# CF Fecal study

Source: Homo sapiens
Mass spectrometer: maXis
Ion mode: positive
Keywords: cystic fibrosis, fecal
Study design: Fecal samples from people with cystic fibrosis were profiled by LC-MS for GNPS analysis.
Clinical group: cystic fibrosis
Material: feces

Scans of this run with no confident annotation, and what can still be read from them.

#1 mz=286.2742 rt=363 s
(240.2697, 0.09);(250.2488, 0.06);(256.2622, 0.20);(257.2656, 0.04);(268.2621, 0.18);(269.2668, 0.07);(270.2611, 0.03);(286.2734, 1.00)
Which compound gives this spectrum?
C17H36NO2+; most likely C17H35NO2 as [M+H]+. No structure assigned. This scan alone may not settle the call. (p = 0.81).
Candidates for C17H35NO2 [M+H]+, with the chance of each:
  0.14 3-dehydro-15-methylhexadecasphinganine, CC(C)CCCCCCCCCCCC(=O)C(N)CO
  0.06 2-amino-1-hydroxyheptadecan-3-one, CCCCCCCCCCCCCCC(=O)C(N)CO
  0.80 other
Peaks:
  256.2622 C16H34NO+ loss of CH2O
  268.2621 C17H34NO+ loss of H2O
  286.2734 C17H36NO2+ precursor

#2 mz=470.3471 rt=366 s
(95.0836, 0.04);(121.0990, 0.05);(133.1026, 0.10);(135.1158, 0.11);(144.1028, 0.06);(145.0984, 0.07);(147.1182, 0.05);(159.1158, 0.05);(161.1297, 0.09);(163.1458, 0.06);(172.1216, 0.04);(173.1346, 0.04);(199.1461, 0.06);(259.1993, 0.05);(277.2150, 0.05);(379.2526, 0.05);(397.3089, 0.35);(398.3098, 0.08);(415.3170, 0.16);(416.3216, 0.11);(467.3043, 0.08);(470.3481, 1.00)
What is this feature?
Ion formula probably C26H48NO6+.

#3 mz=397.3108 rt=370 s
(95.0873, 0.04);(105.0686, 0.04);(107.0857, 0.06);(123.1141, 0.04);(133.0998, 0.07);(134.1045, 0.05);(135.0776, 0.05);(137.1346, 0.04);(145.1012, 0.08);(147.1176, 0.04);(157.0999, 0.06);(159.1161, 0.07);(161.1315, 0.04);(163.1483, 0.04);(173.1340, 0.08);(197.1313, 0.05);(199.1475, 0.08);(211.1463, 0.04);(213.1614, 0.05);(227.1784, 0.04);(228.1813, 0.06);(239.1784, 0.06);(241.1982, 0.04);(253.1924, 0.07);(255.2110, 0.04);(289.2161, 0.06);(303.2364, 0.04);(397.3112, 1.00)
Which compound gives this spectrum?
The ion is C27H41O2+.

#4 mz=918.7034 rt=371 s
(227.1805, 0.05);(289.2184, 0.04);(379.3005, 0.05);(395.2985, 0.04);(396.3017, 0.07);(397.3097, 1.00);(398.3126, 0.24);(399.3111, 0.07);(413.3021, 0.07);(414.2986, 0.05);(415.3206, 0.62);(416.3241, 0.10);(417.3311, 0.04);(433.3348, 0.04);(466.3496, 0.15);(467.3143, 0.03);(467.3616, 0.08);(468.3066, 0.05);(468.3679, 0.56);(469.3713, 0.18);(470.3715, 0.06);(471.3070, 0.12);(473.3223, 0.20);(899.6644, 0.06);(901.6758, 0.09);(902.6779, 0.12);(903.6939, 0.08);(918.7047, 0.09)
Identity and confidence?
Ion formula probably C54H96NO10+. This ion alone may not settle the call. (p = 0.74).
Peaks:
  379.3005 C27H39O+
  397.3097 C27H41O2+
  399.3111 C23H43O5+
  413.3021 C27H41O3+
  414.2986 C26H40NO3+
  415.3206 C27H43O3+
  468.3679 C27H50NO5+
  471.3070 C29H43O5+
  473.3223 C36H41+
  901.6758 C54H93O10+ loss of NH3
  902.6779 C54H94O10+•
  918.7047 C54H96NO10+ precursor

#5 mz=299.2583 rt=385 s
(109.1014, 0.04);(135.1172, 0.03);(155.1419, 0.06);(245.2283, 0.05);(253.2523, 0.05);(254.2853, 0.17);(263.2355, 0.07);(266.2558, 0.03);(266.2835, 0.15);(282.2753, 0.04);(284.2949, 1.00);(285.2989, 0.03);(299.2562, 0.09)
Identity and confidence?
The ion is C18H35O3+. This scan alone may not settle the call. Some main peaks are unassigned, so the spectrum may be mixed.

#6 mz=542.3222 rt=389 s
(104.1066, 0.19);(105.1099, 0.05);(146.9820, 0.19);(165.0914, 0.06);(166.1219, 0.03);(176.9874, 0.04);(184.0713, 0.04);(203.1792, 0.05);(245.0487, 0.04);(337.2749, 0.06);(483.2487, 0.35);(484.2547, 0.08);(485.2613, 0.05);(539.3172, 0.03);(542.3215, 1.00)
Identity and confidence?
C26H50NNaO7P+; most likely C26H50NO7P as [M+Na]+. No structure assigned. Class: Glycerophospholipids. (p = 0.96).
Peaks:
  104.1066 C5H14NO+
  146.9820 C2H5NaO4P+
  165.0914 C10H13O2+
  166.1219 C10H16NO+
  203.1792 C15H23+
  337.2749 C21H37O3+
  483.2487 C23H41NaO7P+ loss of C3H9N
  485.2613 C23H43NaO7P+ loss of C3H7N
  542.3215 C26H50NNaO7P+ precursor

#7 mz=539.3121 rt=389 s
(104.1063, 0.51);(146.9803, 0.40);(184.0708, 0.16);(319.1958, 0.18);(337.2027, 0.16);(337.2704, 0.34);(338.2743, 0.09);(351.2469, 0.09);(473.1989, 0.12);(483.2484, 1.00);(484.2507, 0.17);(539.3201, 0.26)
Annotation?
Precursor loses C4H8 to 483.2484. By mass alone: 104.1063 C5H14NO+. Formula: undetermined. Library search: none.

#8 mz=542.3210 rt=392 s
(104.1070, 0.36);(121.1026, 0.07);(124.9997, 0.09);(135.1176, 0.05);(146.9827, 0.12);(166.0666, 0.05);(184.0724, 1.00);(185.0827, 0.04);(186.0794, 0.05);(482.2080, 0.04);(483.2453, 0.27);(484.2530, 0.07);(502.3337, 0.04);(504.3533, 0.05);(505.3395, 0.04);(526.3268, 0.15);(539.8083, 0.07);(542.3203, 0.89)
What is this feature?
Ion formula probably C26H50NNaO7P+. Class: Glycerophospholipids. (p = 0.73).
Peaks:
  104.1070 C5H14NO+
  135.1176 C10H15+
  483.2453 C23H41NaO7P+ loss of C3H9N
  542.3203 C26H50NNaO7P+ precursor

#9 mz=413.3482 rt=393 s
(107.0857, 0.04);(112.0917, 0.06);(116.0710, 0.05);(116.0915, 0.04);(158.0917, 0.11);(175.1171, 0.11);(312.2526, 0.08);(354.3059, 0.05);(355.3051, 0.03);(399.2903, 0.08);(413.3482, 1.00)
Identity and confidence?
The ion is C22H45N4O3+.

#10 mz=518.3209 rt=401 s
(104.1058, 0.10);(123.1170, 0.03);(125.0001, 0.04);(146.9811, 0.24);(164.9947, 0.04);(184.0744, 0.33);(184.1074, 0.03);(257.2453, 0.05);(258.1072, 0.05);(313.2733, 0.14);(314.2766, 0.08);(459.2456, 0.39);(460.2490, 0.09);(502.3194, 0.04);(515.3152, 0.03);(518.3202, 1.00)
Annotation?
Tentatively the lipid LPC 16:0 (C24H50NO7P, [M+Na]+). (p = 0.70).
Peaks:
  123.1170 C9H15+
  146.9811 C2H5NaO4P+
  184.0744 C12H10NO+
  313.2733 C19H37O3+
  459.2456 C21H41NaO7P+ loss of C3H9N
  518.3202 C24H50NNaO7P+ precursor

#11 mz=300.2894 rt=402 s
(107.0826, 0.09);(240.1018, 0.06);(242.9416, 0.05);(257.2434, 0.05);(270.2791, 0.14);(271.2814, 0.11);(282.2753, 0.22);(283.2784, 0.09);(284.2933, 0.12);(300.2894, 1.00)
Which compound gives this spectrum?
C18H38NO2+; most likely C18H37NO2 as [M+H]+. No structure assigned.

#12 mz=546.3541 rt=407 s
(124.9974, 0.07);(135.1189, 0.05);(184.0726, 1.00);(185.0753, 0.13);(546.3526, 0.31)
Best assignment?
C28H53NO7P+; most likely C28H52NO7P as [M+H]+. No structure assigned. Class: Glycerophospholipids. (p = 0.98).
Peaks:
  184.0726 C5H15NO4P+
  546.3526 C28H53NO7P+ precursor

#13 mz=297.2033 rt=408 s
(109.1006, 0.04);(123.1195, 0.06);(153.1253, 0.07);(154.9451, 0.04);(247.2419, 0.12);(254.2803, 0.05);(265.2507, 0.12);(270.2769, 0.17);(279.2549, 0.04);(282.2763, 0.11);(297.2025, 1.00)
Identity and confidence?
The ion is C15H30NaO4+. This ion alone may not settle the call.

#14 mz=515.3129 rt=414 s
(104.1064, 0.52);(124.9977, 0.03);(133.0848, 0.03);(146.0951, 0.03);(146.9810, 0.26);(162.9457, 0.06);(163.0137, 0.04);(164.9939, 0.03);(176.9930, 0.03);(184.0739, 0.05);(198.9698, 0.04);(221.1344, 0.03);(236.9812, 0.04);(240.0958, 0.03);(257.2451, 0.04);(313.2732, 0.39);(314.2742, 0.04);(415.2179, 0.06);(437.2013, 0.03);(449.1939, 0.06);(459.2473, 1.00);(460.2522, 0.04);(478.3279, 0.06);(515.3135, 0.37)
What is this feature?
Precursor loses C4H8 to 459.2473. By mass alone: 104.1064 C5H14NO+. Formula: undetermined. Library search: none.

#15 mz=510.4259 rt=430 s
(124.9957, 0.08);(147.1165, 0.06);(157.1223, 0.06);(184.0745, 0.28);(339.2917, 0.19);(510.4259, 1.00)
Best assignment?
By mass alone: 157.1223 C9H17O2+, 147.1165 C11H15+. Formula: undetermined. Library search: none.
